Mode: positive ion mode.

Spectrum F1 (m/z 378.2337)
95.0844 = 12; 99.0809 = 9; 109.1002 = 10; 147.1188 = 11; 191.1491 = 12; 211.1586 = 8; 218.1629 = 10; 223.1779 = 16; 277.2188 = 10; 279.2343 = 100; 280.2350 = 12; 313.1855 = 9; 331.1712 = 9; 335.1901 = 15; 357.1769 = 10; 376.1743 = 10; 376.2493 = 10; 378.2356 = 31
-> No confident formula. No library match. It comes off at 5.6 min.

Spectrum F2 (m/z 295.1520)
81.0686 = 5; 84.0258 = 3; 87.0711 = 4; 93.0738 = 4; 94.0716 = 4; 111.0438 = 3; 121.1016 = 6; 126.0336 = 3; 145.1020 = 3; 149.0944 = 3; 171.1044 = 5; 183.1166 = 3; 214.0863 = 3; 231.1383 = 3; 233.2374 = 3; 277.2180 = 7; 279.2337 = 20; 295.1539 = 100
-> Best ion formula, uncertain: C14H24NaO5+. Another ion of the same compound would help confirm this. It comes off at 5.2 min.

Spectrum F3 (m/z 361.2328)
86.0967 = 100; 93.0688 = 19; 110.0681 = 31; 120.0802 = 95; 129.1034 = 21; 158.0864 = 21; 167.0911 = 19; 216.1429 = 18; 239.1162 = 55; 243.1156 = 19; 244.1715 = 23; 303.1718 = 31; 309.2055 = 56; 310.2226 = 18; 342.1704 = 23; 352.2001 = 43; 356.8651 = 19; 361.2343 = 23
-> Fragments with one fitting formula: 86.0967 C5H12N+. Possible markers: 86.0967 (leucine or isoleucine immonium). No confident formula. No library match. It comes off at 3.6 min.

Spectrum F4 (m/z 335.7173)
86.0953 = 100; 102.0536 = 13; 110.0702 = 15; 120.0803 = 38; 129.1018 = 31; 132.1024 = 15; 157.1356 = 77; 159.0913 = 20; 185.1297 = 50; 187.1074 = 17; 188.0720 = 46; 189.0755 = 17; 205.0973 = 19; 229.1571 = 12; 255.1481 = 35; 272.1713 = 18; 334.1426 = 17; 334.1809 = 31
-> Fragments with one fitting formula: 86.0953 C5H12N+. Possible markers: 86.0953 (leucine or isoleucine immonium). No confident formula. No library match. It comes off at 2.2 min.

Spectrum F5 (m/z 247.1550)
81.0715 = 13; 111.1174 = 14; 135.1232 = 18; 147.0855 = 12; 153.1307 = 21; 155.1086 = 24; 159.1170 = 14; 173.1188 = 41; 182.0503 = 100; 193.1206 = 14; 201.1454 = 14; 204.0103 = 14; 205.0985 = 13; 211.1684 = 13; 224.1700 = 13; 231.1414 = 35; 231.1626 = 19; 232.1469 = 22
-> Composition C12H23O5+; not identified further. A better scan would help confirm this. Some main peaks are unassigned, so the spectrum may be mixed. It comes off at 4.4 min.

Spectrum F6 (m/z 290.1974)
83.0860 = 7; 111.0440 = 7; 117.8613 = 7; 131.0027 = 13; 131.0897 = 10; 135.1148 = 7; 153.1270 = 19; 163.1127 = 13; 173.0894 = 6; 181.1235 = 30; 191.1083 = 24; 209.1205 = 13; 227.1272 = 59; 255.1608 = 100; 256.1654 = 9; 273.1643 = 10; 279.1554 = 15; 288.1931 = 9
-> Best ion formula, uncertain: C14H28NO5+. Confidence 0.61. It comes off at 5.2 min.
Peaks: 83.0860 = C6H11+ | 111.0440 = C6H7O2+ | 153.1270 = C10H17O+ | 163.1127 = C11H15O+ | 181.1235 = C11H17O2+ | 191.1083 = C12H15O2+ (loss of C2H13NO3) | 227.1272 = C12H19O4+ (loss of C2H9NO) | 255.1608 = C14H23O4+ (loss of H2O + NH3)

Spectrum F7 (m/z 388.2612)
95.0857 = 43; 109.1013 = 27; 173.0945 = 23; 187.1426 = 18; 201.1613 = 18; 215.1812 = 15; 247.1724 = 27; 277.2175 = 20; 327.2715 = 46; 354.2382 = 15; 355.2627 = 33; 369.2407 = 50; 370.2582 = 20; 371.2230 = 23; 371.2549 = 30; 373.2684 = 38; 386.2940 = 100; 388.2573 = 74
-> Fragments with one fitting formula: 109.1013 C8H13+, 95.0857 C7H11+. No confident formula. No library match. It comes off at 5.8 min.

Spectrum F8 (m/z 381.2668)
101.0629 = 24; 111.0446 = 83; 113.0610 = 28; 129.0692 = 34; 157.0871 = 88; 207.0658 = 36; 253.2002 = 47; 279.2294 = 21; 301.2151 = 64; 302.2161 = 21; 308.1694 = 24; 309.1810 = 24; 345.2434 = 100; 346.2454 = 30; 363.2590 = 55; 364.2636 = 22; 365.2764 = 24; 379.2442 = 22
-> Losses from the precursor: 2 H2O to 345.2434. Fragments with one fitting formula: 113.0610 C6H9O2+. No confident formula. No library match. It comes off at 5.4 min.

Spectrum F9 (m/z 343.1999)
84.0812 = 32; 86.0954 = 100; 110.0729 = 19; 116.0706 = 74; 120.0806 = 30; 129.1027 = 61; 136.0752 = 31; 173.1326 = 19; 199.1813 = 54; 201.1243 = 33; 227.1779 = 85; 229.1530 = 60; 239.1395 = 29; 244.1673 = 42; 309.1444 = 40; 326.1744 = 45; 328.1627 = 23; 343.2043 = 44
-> Ion C15H27N4O5+, likely [M+H]+ of C15H26N4O5; structure open. A better scan would help confirm this. Confidence 0.85. It comes off at 2.3 min.
Peaks: 84.0812 = C5H10N+ | 86.0954 = C5H12N+ | 116.0706 = C5H10NO2+ | 120.0806 = C8H10N+ | 129.1027 = C6H13N2O+ | 136.0752 = C8H10NO+ | 173.1326 = C13H17+ | 199.1813 = C11H23N2O+ | 201.1243 = C9H17N2O3+ | 227.1779 = C12H23N2O2+ | 239.1395 = C12H19N2O3+ | 244.1673 = C11H22N3O3+ (loss of C4H5NO2) | 326.1744 = C15H24N3O5+ (loss of NH3)

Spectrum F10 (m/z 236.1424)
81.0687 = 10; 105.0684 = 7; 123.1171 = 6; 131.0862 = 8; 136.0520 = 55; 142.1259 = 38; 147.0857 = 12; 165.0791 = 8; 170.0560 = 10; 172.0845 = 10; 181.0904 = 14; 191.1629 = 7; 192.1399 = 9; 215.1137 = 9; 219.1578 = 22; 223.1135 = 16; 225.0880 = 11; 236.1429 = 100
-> Fragments with one fitting formula: 131.0862 C10H11+. No confident formula. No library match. It comes off at 4.2 min.

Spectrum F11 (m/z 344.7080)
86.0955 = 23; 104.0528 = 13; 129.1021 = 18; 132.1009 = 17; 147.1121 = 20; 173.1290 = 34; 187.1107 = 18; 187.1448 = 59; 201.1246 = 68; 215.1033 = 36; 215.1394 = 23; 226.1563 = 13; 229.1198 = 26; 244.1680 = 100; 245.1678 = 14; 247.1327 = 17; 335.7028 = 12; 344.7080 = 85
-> Fragments with one fitting formula: 86.0955 C5H12N+. Possible markers: 86.0955 (leucine or isoleucine immonium). No confident formula. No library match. It comes off at 2.2 min.

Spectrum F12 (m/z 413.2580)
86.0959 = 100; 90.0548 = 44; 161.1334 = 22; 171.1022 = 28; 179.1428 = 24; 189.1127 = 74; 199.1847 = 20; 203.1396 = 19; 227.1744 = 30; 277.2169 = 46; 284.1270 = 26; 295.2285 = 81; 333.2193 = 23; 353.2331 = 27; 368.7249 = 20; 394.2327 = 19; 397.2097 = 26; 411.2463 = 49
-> Fragments with one fitting formula: 161.1334 C12H17+, 90.0548 C3H8NO2+, 86.0959 C5H12N+. Possible markers: 86.0959 (leucine or isoleucine immonium). No confident formula. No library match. It comes off at 3.9 min.

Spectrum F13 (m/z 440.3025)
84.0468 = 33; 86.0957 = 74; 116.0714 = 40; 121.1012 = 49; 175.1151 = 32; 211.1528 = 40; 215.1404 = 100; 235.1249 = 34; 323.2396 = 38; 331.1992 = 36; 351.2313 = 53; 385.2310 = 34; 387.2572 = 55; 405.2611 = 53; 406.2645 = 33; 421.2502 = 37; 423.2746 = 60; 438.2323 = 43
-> Best ion formula, uncertain: C24H42NO6+. Another ion of the same compound would help confirm this. It comes off at 4.0 min.

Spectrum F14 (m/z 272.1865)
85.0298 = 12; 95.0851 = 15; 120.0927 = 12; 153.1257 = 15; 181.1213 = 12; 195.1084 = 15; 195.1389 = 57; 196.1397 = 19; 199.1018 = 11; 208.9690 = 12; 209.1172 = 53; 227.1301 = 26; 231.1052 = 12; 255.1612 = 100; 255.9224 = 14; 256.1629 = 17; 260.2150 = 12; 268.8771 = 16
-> Best ion formula, uncertain: C14H26NO4+. Confidence 0.85. It comes off at 5.2 min.
Peaks: 85.0298 = C4H5O2+ | 95.0851 = C7H11+ | 181.1213 = C11H17O2+ (loss of C3H9NO2) | 195.1389 = C12H19O2+ (loss of C2H7NO2) | 209.1172 = C12H17O3+ (loss of C2H9NO) | 227.1301 = C12H19O4+ (loss of C2H7N) | 255.1612 = C14H23O4+ (loss of NH3)

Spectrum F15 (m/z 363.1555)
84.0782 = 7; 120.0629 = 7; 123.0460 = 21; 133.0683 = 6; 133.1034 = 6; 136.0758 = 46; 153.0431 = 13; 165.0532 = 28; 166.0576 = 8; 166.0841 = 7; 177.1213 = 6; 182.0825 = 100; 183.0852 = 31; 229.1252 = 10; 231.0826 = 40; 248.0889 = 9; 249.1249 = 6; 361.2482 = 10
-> Composition C18H23N2O6+; not identified further. A better scan would help confirm this. Confidence 0.98. It comes off at 0.6 min.
Peaks: 136.0758 = C8H10NO+ | 182.0825 = C9H12NO3+ | 231.0826 = C17H11O+ | 249.1249 = C13H17N2O3+

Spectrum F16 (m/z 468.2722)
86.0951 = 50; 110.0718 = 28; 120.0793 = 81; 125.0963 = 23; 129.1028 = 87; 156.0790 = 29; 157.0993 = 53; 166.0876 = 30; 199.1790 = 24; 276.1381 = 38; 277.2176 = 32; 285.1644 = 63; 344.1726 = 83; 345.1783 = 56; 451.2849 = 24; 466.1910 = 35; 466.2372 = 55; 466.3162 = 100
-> No confident formula. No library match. It comes off at 3.8 min.

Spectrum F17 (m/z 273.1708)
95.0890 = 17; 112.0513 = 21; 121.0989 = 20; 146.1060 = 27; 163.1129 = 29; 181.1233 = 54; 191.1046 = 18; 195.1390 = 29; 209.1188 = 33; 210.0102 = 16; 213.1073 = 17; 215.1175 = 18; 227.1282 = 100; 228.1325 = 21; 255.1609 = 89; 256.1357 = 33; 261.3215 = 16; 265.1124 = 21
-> Ion C14H25O5+, likely [M+H]+ of C14H24O5; structure open. It comes off at 5.2 min.

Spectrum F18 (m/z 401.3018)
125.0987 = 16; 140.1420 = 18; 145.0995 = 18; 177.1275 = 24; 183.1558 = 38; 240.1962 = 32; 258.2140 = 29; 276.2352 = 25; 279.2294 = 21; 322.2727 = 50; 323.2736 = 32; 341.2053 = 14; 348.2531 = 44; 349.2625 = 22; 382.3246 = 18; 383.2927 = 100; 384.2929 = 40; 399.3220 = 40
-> Losses from the precursor: H2O to 383.2927. Candidate ion formulas, none certain: C21H41N2O5+, score 0.64. Top candidate: [M+H]+ of C21H40N2O5. Assuming C21H41N2O5+: fragments: 383.2927 C21H39N2O4+, 348.2531 C21H34NO3+, 322.2727 C20H36NO2+, 279.2294 C13H31N2O4+, 276.2352 C18H30NO+, 240.1962 C14H26NO2+, 177.1275 C12H17O+. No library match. It comes off at 5.8 min.

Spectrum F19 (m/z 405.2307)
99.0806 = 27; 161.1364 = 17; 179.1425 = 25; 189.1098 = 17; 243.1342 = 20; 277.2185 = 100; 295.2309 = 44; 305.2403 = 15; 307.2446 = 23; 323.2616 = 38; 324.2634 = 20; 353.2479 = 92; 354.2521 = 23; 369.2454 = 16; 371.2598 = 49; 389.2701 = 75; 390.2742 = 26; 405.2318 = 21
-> No confident formula. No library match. It comes off at 5.2 min.

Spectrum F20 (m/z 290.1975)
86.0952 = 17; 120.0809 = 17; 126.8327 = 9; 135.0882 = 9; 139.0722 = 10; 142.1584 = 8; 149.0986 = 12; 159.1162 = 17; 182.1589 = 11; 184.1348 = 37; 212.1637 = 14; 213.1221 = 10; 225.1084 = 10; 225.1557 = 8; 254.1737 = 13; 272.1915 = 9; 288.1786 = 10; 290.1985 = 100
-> Fragments with one fitting formula: 142.1584 C9H20N+, 86.0952 C5H12N+. Possible markers: 86.0952 (leucine or isoleucine immonium). Candidate ion formulas, none certain: C14H28NO5+, score 0.36. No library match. It comes off at 3.3 min.

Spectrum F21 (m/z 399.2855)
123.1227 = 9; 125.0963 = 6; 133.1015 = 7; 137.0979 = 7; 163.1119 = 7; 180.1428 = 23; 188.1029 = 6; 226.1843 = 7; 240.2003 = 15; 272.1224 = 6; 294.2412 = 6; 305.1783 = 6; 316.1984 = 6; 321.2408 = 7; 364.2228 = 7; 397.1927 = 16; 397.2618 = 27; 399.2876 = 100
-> Losses from the precursor: C6H6 to 321.2408. Fragments with one fitting formula: 137.0979 C9H13O+, 133.1015 C10H13+. No confident formula. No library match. It comes off at 4.5 min.

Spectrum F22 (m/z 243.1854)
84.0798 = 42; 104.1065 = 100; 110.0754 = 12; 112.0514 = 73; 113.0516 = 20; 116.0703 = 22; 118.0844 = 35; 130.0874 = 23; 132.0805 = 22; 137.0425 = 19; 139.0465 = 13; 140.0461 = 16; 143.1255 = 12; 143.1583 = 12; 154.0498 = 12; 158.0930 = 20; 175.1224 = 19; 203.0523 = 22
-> Losses from the precursor: C5H8 to 175.1224. Fragments with one fitting formula: 84.0798 C5H10N+. Possible markers: 84.0798 (lysine or pipecolate immonium). No confident formula. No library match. It comes off at 0.3 min.

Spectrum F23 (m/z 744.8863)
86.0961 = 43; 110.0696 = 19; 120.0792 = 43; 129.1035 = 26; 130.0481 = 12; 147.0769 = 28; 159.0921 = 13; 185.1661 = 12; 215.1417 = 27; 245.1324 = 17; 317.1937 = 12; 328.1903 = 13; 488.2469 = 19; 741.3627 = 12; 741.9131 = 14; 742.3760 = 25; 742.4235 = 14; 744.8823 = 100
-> Fragments with one fitting formula: 129.1035 C6H13N2O+, 86.0961 C5H12N+. Possible markers: 86.0961 (leucine or isoleucine immonium). No confident formula. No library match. It comes off at 4.7 min.

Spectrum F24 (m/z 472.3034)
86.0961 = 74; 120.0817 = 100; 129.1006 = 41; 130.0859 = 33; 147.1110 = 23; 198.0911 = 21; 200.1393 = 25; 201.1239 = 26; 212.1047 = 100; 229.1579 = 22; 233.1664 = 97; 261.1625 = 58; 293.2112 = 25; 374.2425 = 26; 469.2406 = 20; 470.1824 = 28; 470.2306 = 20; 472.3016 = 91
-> Fragments with one fitting formula: 120.0817 C8H10N+, 86.0961 C5H12N+. Possible markers: 120.0817 (phenylalanine immonium), 86.0961 (leucine or isoleucine immonium). No confident formula. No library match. It comes off at 3.6 min.

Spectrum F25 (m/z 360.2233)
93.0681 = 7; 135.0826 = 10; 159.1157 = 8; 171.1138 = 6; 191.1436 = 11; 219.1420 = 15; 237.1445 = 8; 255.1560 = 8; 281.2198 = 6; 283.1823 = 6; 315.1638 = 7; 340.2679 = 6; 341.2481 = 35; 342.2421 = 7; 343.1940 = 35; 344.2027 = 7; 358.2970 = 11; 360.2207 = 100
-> Losses from the precursor: C2H7N to 315.1638. No confident formula. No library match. It comes off at 5.2 min.

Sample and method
Organism or sample type: Mus musculus
MS platform: maXis
Preparation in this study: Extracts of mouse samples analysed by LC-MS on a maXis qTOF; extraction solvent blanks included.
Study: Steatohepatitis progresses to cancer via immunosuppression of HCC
Tags: HCC, NAFLD, NASH
MassIVE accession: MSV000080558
